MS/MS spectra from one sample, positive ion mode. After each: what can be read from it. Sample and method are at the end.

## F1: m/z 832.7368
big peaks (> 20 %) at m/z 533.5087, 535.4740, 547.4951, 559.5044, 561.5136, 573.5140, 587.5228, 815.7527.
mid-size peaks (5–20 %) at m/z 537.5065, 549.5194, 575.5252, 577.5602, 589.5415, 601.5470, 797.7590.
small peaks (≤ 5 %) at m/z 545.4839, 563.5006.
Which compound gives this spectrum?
The ion is C52H98NO6+. This scan alone may not settle the call. (p = 0.97). tR 1615 s.
Peaks: 589.5415 = C35H73O6+; 587.5228 = C35H71O6+; 575.5252 = C34H71O6+; 573.5140 = C37H67NO3+•; 563.5006 = C36H67O4+; 561.5136 = C36H67NO3+•; 535.4740 = C34H63O4+

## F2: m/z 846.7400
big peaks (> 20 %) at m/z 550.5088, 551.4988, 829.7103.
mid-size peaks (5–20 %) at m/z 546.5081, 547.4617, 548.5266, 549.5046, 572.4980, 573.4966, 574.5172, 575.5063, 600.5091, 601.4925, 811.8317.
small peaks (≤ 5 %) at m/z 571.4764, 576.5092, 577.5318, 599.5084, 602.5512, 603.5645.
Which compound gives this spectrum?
Best ion formula, uncertain: C53H98NO6+. The selected precursor is its M+2 isotope peak. tR 1609 s.

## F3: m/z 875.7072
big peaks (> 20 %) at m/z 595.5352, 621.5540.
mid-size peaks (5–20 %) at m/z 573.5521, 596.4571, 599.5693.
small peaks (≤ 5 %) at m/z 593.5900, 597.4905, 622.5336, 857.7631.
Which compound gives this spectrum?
The ion is C55H96NaO6+. This scan alone may not settle the call. tR 1603 s.

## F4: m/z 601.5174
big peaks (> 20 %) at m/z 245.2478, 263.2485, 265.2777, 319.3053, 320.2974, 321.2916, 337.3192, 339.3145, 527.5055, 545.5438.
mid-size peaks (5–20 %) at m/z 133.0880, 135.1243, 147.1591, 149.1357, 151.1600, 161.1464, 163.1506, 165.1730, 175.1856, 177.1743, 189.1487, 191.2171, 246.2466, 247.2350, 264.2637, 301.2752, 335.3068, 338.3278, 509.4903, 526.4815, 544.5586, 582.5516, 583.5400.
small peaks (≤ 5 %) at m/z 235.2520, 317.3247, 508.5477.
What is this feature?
Best ion formula, uncertain: C39H69O4+. This scan alone may not settle the call. Some main peaks are unassigned, so the spectrum may be mixed. tR 1631 s.

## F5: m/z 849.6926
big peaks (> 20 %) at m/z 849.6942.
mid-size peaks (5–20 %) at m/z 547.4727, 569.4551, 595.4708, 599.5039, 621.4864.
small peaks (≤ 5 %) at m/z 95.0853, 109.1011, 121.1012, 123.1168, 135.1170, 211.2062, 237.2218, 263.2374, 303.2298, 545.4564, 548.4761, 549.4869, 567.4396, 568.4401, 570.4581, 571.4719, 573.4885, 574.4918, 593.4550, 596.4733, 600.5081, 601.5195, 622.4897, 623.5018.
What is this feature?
Best ion formula, uncertain: C53H94NaO6+. tR 1602 s.
Peaks: 849.6942 = C53H94NaO6+ (precursor); 621.4864 = C39H66NaO4+; 599.5039 = C39H67O4+; 593.4550 = C37H62NaO4+; 573.4885 = C37H65O4+; 547.4727 = C35H63O4+; 303.2298 = C18H32NaO2+; 263.2374 = C18H31O+; 123.1168 = C9H15+; 121.1012 = C9H13+; 109.1011 = C8H13+; 95.0853 = C7H11+

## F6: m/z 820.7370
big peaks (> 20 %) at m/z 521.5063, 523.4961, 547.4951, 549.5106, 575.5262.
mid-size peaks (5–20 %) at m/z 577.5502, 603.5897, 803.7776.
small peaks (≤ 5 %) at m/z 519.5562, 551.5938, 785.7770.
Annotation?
The ion is C51H98NO6+. This scan alone may not settle the call. (p = 0.98). tR 1633 s.
Peaks: 575.5262 = C34H71O6+

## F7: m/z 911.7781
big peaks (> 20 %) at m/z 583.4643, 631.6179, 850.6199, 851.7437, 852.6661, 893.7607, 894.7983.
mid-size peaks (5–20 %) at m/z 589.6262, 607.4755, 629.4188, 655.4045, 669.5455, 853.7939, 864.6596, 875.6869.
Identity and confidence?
Best ion formula, uncertain: C57H103N2O6+. Another ion of the same compound would help confirm this. tR 1605 s.

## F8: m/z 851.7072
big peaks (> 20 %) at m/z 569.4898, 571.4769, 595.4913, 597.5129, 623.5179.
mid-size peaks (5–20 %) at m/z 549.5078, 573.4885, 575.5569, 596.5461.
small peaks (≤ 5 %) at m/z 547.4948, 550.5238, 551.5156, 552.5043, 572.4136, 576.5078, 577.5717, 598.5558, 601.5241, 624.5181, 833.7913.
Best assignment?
Best ion formula, uncertain: C53H96NaO6+. This scan alone may not settle the call. tR 1629 s.

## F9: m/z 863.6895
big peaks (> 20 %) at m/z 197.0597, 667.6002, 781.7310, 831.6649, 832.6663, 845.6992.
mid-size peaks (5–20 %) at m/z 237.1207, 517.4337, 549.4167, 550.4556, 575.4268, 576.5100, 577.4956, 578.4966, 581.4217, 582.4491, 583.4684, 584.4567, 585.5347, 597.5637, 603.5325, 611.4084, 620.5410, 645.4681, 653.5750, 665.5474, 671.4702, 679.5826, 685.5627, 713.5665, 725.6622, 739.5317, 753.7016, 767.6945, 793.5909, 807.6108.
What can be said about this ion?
Best ion formula, uncertain: C59H91O4+. (p = 0.79). tR 1596 s.
Peaks: 831.6649 = C58H87O3+ loss of CH4O; 725.6622 = C52H85O+; 679.5826 = C49H75O+; 667.6002 = C45H79O3+; 665.5474 = C44H73O4+; 611.4084 = C41H55O4+; 603.5325 = C39H71O4+; 584.4567 = C41H60O2+•; 577.4956 = C40H65O2+; 576.5100 = C37H68O4+•; 575.4268 = C42H55O+; 197.0597 = C13H9O2+

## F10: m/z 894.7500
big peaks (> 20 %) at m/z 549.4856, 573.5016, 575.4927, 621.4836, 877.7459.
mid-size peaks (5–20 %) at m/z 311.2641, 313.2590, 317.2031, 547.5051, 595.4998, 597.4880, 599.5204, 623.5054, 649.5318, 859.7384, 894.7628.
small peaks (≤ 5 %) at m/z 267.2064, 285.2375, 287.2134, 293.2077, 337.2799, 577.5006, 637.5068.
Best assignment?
The ion is C57H100NO6+. Class: Glycerolipids. This scan alone may not settle the call. (p = 0.97). tR 1606 s.
Peaks: 894.7628 = C57H100NO6+ (precursor); 623.5054 = C41H67O4+; 597.4880 = C39H65O4+; 575.4927 = C36H65NO4+•; 573.5016 = C41H65O+; 549.4856 = C35H65O4+

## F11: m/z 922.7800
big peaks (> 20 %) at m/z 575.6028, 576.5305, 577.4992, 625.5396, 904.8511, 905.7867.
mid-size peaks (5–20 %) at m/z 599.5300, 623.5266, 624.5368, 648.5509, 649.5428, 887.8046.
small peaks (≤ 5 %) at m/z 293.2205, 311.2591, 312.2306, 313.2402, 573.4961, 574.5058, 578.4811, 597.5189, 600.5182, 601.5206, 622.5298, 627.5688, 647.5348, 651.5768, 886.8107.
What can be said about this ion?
The ion is C59H104NO6+. This scan alone may not settle the call. tR 1613 s.

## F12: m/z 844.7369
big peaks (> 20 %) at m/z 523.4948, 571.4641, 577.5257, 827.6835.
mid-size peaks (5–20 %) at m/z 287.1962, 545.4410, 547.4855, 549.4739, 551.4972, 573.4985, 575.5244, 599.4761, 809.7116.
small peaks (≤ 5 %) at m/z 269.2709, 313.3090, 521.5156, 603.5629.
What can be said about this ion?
The ion is C53H98NO6+. tR 1621 s.

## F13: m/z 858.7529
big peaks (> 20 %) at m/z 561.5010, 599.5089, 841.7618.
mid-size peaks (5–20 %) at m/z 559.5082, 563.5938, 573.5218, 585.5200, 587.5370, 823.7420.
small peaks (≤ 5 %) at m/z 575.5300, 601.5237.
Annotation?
Best ion formula, uncertain: C54H100NO6+. This scan alone may not settle the call. tR 1618 s.

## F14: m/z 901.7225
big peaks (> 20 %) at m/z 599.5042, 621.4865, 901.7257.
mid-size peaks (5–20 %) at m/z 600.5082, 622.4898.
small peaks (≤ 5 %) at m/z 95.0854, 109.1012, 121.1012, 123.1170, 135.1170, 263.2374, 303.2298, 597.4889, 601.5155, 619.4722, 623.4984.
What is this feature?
Best ion formula, uncertain: C57H98NaO6+. tR 1606 s.
Peaks: 901.7257 = C57H98NaO6+ (precursor); 623.4984 = C39H68NaO4+; 601.5155 = C37H70NaO4+; 599.5042 = C39H67O4+; 303.2298 = C18H32NaO2+; 263.2374 = C18H31O+; 109.1012 = C8H13+; 95.0854 = C7H11+

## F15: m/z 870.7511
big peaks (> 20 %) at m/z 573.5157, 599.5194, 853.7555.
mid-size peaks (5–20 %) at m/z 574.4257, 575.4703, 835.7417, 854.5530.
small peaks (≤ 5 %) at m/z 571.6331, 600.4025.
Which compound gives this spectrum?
Best ion formula, uncertain: C55H100NO6+. tR 1600 s.

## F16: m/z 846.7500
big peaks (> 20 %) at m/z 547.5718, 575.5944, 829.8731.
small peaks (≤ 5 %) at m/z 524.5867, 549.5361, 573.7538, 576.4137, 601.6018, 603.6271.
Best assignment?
Best ion formula, uncertain: C53H100NO6+. This scan alone may not settle the call. tR 1623 s.

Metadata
Acquired on: LTQ Velos ETD
Preparation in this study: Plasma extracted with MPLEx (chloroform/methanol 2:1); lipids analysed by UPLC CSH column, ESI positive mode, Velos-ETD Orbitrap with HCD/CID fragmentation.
Run type: pooled QC
Method: LC-MS/MS lipidomics, positive mode
Study: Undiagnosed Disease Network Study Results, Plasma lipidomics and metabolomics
